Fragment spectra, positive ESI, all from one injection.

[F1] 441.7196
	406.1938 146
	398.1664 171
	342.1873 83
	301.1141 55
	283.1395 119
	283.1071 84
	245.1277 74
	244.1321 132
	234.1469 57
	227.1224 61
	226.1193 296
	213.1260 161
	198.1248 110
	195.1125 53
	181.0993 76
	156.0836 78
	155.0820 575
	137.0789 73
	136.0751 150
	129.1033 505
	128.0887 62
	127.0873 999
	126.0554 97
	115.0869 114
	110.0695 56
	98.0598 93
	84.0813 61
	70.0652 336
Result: By mass alone: 115.0869 C5H11N2O+, 84.0813 C5H10N+, 70.0652 C4H8N+. tR 24 s.

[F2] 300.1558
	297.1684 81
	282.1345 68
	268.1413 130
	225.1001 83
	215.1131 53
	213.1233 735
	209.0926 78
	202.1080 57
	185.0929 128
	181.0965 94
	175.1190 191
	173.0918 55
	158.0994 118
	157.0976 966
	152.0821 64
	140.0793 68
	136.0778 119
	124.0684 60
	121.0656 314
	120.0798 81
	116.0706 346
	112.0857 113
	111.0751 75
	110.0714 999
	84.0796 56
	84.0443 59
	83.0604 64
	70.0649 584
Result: [M+H]+ of C13H21N3O5; probably Ser-Pro-Pro, NC(CO)C(=O)N1CCCC1C(=O)N1CCCC1C(=O)O or a near isomer. Estimated probability 0.71. tR 25 s.
Assigned peaks: 213.1233 C10H17N2O3+; 209.0926 C10H13N2O3+; 202.1080 C9H16NO4+; 185.0929 C8H13N2O3+; 181.0965 C9H13N2O2+; 173.0918 C7H13N2O3+; 157.0976 C7H13N2O2+; 152.0821 C7H10N3O+; 121.0656 C8H9O+; 120.0798 C8H10N+; 116.0706 C5H10NO2+; 112.0857 C5H10N3+; 110.0714 C5H8N3+; 84.0796 C5H10N+; 84.0443 C4H6NO+; 83.0604 C4H7N2+; 70.0649 C4H8N+
Chance of each structure for C13H21N3O5 [M+H]+: Ser-Pro-Pro, NC(CO)C(=O)N1CCCC1C(=O)N1CCCC1C(=O)O 71%; other 29%

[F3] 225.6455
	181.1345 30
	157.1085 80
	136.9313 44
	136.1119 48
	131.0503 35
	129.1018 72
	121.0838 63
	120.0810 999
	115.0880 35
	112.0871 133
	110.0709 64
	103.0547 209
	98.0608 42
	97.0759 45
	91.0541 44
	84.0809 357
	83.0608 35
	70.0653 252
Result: Unassigned. tR 26 s.

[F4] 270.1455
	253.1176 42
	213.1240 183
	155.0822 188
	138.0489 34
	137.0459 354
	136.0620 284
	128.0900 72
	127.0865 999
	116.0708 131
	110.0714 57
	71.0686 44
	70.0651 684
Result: [M+H]+ of C12H19N3O4; probably Gly-Pro-Pro, NCC(=O)N1CCCC1C(=O)N1CCCC1C(=O)O or a near isomer. Estimated probability 0.72. tR 27 s.
Assigned peaks: 253.1176 C12H17N2O4+; 213.1240 C10H17N2O3+; 155.0822 C7H11N2O2+; 136.0620 C4H10NO4+; 127.0865 C6H11N2O+; 116.0708 C5H10NO2+; 110.0714 C5H8N3+; 70.0651 C4H8N+
Chance of each structure for C12H19N3O4 [M+H]+: Gly-Pro-Pro, NCC(=O)N1CCCC1C(=O)N1CCCC1C(=O)O 72%; other 28%

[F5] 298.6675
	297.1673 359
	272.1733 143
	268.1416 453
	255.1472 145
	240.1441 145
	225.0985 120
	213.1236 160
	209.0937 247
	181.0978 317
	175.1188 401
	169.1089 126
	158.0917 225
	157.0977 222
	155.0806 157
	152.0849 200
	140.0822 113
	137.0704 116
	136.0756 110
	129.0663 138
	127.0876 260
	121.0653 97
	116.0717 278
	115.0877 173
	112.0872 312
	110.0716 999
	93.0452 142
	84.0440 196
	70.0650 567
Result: By mass alone: 70.0650 C4H8N+. tR 27 s.

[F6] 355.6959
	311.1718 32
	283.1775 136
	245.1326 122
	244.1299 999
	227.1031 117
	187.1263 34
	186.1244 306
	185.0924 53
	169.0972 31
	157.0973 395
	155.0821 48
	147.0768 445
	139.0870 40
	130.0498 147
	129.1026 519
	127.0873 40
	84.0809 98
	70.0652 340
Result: By mass alone: 84.0809 C5H10N+, 70.0652 C4H8N+. tR 30 s.

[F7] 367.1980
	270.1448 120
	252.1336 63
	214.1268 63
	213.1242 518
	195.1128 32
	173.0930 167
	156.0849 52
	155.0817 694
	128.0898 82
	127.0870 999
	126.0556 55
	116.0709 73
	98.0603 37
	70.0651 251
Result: [M+H]+ of C17H26N4O5; a weak lead is NCC(=O)N1CCCC1C(=O)N1CCCC1C(=O)N1CCCC1C(=O)O or something close to it. Estimated probability 0.65. tR 30 s.
Assigned peaks: 270.1448 C12H20N3O4+; 252.1336 C12H18N3O3+; 213.1242 C10H17N2O3+; 173.0930 C7H13N2O3+; 155.0817 C7H11N2O2+; 127.0870 C6H11N2O+; 126.0556 C6H8NO2+; 116.0709 C5H10NO2+; 70.0651 C4H8N+
Chance of each structure for C17H26N4O5 [M+H]+: NCC(=O)N1CCCC1C(=O)N1CCCC1C(=O)N1CCCC1C(=O)O 65%; other 35%

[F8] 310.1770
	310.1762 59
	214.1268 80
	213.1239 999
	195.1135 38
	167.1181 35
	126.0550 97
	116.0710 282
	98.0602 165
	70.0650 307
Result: [M+H]+ of C15H23N3O4; probably Pro-Pro-Pro, O=C(O)C1CCCN1C(=O)C1CCCN1C(=O)C1CCCN1 or a near isomer. Estimated probability 0.78. tR 31 s.
Assigned peaks: 310.1762 C15H24N3O4+ precursor; 213.1239 C10H17N2O3+; 126.0550 C6H8NO2+; 116.0710 C5H10NO2+; 98.0602 C5H8NO+; 70.0650 C4H8N+
Chance of each structure for C15H23N3O4 [M+H]+: Pro-Pro-Pro, O=C(O)C1CCCN1C(=O)C1CCCN1C(=O)C1CCCN1 78%; other 22%

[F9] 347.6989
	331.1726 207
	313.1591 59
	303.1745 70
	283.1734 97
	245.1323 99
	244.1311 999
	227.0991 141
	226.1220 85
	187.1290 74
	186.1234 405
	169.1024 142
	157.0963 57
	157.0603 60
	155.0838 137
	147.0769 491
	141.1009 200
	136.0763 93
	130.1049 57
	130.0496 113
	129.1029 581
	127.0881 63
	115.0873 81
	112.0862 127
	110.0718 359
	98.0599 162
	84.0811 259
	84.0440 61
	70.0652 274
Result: By mass alone: 127.0881 C6H11N2O+, 115.0873 C5H11N2O+, 84.0811 C5H10N+, 70.0652 C4H8N+. tR 36 s.

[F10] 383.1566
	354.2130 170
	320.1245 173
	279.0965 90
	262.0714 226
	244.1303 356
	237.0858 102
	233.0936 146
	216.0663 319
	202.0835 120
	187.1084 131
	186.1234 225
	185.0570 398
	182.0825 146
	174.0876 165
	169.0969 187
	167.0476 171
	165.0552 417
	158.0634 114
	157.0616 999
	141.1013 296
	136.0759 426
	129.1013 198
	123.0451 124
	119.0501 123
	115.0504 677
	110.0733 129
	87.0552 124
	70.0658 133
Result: [M+H]+ of C16H22N4O7; a weak lead is Ser-Asn-Tyr, NC(=O)CC(NC(=O)C(N)CO)C(=O)NC(Cc1ccc(O)cc1)C(=O)O or something close to it. Estimated probability 0.67. tR 37 s.
Assigned peaks: 320.1245 C15H18N3O5+; 262.0714 C13H12NO5+; 244.1303 C10H18N3O4+; 237.0858 C11H13N2O4+; 233.0936 C12H13N2O3+; 216.0663 C12H10NO3+; 202.0835 C7H12N3O4+; 187.1084 C8H15N2O3+; 186.1234 C8H16N3O2+; 185.0570 C7H9N2O4+; 182.0825 C9H12NO3+; 174.0876 C6H12N3O3+; 169.0969 C8H13N2O2+; 165.0552 C9H9O3+; 157.0616 C6H9N2O3+; 141.1013 C7H13N2O+; 136.0759 C8H10NO+; 129.1013 C6H13N2O+; 123.0451 C7H7O2+; 119.0501 C8H7O+; 115.0504 C4H7N2O2+; 87.0552 C3H7N2O+; 70.0658 C4H8N+
Chance of each structure for C16H22N4O7 [M+H]+: Ser-Asn-Tyr, NC(=O)CC(NC(=O)C(N)CO)C(=O)NC(Cc1ccc(O)cc1)C(=O)O 67%; other 33%

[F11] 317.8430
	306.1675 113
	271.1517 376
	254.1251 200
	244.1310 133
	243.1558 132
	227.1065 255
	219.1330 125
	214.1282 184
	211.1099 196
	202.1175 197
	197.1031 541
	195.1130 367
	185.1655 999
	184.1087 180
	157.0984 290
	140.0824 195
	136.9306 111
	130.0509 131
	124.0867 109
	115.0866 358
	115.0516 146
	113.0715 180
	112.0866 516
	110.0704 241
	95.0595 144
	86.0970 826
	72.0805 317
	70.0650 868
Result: By mass alone: 115.0866 C5H11N2O+, 113.0715 C5H9N2O+, 86.0970 C5H12N+, 72.0805 C4H10N+, 70.0650 C4H8N+. tR 41 s.

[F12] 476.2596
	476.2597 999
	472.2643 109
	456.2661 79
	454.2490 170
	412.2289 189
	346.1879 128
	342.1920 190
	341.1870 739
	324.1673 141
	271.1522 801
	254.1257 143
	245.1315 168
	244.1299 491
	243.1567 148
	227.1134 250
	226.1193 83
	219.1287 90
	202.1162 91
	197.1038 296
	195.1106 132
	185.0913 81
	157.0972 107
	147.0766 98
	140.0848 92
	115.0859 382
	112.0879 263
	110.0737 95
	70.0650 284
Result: By mass alone: 115.0859 C5H11N2O+, 70.0650 C4H8N+. tR 42 s.

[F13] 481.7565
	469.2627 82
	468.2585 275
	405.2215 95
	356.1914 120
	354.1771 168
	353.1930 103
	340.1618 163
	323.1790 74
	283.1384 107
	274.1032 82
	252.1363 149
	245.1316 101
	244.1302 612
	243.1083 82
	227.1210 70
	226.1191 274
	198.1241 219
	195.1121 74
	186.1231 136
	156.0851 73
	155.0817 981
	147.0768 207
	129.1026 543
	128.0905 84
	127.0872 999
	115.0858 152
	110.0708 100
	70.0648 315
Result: By mass alone: 115.0858 C5H11N2O+, 70.0648 C4H8N+. tR 42 s.

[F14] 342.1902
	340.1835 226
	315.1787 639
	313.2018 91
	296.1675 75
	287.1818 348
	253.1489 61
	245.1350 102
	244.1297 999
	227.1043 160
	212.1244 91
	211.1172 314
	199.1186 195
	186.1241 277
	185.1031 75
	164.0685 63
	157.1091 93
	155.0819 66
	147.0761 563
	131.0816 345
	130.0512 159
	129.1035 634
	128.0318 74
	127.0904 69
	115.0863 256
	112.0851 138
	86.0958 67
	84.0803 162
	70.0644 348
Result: Precursor loses HCN to 315.1787. By mass alone: 129.1035 C6H13N2O+, 115.0863 C5H11N2O+, 86.0958 C5H12N+, 84.0803 C5H10N+, 70.0644 C4H8N+. tR 43 s.

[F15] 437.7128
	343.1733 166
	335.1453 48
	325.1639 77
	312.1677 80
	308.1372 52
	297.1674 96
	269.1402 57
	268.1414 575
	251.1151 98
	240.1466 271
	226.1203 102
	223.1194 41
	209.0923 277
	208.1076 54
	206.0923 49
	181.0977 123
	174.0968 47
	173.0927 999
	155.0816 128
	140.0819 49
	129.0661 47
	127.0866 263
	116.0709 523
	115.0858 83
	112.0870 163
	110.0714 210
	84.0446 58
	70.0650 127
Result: By mass alone: 116.0709 C5H10NO2+, 115.0858 C5H11N2O+, 84.0446 C4H6NO+, 70.0650 C4H8N+. tR 46 s.

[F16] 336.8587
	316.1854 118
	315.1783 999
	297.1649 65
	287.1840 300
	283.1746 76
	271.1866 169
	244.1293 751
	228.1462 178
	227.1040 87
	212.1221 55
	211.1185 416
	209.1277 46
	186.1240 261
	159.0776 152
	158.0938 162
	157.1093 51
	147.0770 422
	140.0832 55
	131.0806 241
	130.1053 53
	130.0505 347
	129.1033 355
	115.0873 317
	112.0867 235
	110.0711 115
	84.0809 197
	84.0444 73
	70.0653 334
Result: By mass alone: 131.0806 C5H11N2O2+, 115.0873 C5H11N2O+, 84.0809 C5H10N+, 70.0653 C4H8N+. tR 48 s.

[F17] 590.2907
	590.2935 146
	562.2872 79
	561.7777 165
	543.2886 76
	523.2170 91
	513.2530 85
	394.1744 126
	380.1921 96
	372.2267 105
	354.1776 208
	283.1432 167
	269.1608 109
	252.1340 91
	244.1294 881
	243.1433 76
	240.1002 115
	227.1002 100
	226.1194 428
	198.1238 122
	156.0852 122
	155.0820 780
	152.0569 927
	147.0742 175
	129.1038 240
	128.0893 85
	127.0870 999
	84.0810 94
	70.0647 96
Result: By mass alone: 129.1038 C6H13N2O+, 84.0810 C5H10N+, 70.0647 C4H8N+. tR 48 s.

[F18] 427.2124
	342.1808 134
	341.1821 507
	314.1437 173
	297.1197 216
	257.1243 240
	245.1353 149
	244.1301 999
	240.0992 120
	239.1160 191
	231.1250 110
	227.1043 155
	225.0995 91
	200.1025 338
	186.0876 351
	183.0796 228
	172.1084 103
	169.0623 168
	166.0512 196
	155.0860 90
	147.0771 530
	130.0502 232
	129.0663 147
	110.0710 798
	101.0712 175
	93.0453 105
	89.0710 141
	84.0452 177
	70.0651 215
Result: By mass alone: 155.0860 C12H11+, 130.0502 C5H8NO3+, 101.0712 C4H9N2O+, 89.0710 C3H9N2O+, 84.0452 C4H6NO+, 70.0651 C4H8N+. tR 51 s.

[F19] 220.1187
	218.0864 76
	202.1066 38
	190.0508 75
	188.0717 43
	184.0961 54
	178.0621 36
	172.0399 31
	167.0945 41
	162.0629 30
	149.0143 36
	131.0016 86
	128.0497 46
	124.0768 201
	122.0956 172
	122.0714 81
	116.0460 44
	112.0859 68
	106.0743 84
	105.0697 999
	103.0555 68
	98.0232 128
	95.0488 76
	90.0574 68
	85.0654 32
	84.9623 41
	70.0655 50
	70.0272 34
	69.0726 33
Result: Likely pantothenic acid, CC(C)(CO)C(O)C(=O)NCCC(=O)O (C9H17NO5, [M+H]+). Estimated probability 0.74. tR 51 s.
Assigned peaks: 184.0961 C9H14NO3+; 124.0768 C7H10NO+; 122.0956 C8H12N+; 105.0697 C8H9+; 103.0555 C8H7+; 98.0232 C4H4NO2+; 95.0488 C6H7O+; 70.0655 C4H8N+
Chance of each structure for C9H17NO5 [M+H]+: pantothenic acid, CC(C)(CO)C(O)C(=O)NCCC(=O)O 74%; other 26%

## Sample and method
Organism or sample type: Homo sapiens
MS platform: maXis
Material: saliva
Time: time point 3
Extract: methanol
Method: Vials
Title: SEED - Saliva Metabolomics
Accession: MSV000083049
